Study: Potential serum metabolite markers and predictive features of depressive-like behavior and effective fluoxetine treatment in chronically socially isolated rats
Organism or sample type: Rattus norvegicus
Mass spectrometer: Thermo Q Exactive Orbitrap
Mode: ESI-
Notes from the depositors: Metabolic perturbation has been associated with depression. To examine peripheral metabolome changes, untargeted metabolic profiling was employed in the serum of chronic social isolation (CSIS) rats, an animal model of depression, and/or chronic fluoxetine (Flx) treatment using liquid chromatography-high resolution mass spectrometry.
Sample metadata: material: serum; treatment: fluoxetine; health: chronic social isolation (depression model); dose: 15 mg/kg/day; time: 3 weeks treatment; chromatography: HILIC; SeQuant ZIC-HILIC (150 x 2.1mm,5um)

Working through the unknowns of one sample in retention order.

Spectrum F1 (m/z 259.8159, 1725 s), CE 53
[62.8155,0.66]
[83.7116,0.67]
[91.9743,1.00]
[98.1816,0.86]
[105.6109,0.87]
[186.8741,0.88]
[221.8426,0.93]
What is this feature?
Likely inorganic or metal-containing ion.

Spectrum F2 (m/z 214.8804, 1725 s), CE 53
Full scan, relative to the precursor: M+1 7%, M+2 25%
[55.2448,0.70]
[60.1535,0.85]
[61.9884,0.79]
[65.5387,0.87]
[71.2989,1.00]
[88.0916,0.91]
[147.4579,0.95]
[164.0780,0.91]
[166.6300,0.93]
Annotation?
Likely inorganic or metal-containing ion. A better scan would help confirm this.

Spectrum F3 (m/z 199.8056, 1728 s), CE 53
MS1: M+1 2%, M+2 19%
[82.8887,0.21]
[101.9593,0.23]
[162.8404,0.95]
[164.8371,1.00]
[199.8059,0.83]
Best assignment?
Likely inorganic or metal-containing ion.

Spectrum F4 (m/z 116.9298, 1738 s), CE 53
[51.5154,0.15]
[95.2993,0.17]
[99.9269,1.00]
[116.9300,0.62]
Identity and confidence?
Likely inorganic or metal-containing ion. A better scan would help confirm this. The spectrum may be mixed.

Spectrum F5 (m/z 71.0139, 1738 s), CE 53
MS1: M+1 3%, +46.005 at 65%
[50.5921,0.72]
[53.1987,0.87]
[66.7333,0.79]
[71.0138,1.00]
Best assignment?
Ion formula probably C3H3O2-. Another ion of the same compound would help confirm this. Some main peaks are unassigned, so the spectrum may be mixed.

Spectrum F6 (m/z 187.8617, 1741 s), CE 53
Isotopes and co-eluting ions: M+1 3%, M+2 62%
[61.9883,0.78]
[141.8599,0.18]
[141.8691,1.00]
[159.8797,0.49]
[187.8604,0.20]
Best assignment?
Likely inorganic or metal-containing ion. A better scan would help confirm this.

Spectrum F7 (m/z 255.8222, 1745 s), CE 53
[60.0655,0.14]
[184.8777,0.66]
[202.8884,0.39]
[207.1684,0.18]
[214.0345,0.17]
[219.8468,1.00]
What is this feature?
Likely inorganic or metal-containing ion.

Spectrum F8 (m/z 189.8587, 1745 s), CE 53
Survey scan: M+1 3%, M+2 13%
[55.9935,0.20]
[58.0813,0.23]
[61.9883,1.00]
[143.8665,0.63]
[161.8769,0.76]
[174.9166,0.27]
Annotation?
Likely inorganic or metal-containing ion. A better scan would help confirm this.

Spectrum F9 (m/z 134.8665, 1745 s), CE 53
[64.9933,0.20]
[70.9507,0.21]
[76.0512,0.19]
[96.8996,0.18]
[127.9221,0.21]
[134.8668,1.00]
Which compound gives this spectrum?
Likely inorganic or metal-containing ion.

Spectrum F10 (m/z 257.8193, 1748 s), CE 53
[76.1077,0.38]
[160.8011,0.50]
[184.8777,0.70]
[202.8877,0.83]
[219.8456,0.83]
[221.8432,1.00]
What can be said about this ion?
Likely inorganic or metal-containing ion.

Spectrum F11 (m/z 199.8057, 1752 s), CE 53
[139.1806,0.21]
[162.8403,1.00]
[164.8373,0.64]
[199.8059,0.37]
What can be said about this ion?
Likely inorganic or metal-containing ion. A better scan would help confirm this.

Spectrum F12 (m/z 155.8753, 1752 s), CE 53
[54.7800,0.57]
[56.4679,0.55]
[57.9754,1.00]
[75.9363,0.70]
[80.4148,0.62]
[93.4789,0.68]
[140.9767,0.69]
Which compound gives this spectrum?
Likely inorganic or metal-containing ion. A better scan would help confirm this.

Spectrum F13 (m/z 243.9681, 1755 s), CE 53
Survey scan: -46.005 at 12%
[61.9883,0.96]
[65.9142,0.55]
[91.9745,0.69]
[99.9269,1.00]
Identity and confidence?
Likely inorganic or metal-containing ion.

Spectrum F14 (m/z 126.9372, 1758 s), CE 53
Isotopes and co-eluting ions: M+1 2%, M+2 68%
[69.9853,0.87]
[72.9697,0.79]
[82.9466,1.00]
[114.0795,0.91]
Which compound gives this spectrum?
Likely inorganic or metal-containing ion.

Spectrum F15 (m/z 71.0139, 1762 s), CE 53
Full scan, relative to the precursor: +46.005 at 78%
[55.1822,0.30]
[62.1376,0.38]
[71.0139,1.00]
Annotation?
Ion formula probably C3H3O2-. Another ion of the same compound would help confirm this.
